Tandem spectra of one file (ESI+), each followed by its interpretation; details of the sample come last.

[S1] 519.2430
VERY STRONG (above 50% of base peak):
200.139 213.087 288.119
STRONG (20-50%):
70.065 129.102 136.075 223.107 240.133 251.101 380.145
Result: Best ion formula, uncertain: C20H35N6O10+. The call may need more than this one scan. RT = 196 s.
Annotated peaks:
70.065: C4H8N+
136.075: C8H10NO+
200.139: C9H18N3O2+
223.107: C11H15N2O3+
240.133: C11H18N3O3+
288.119: C11H18N3O6+
380.145: C17H22N3O7+

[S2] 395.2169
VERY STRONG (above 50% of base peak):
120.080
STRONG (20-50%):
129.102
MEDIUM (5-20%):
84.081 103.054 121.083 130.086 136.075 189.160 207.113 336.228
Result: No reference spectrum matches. No formula scored well. Fragments with one fitting formula: 120.080 C8H10N+, 103.054 C8H7+, 84.081 C5H10N+. Often a marker: 120.080 (phenylalanine immonium); isomers are possible. RT = 198 s

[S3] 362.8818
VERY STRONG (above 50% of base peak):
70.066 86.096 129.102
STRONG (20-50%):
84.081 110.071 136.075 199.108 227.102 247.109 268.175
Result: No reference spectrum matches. No formula scored well. Fragments with one fitting formula: 86.096 C5H12N+, 84.081 C5H10N+, 70.066 C4H8N+. Often a marker: 86.096 (leucine or isoleucine immonium), 84.081 (lysine or pipecolate immonium), 70.066 (proline immonium); isomers are possible. RT = 193 s

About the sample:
Source given for the study: food metagenome
Acquired on: maXis
Study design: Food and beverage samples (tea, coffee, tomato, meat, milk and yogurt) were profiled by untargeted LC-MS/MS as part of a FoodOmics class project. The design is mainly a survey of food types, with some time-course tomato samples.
Material: turkey
Method: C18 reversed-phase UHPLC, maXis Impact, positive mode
Extract: ethanol
Title: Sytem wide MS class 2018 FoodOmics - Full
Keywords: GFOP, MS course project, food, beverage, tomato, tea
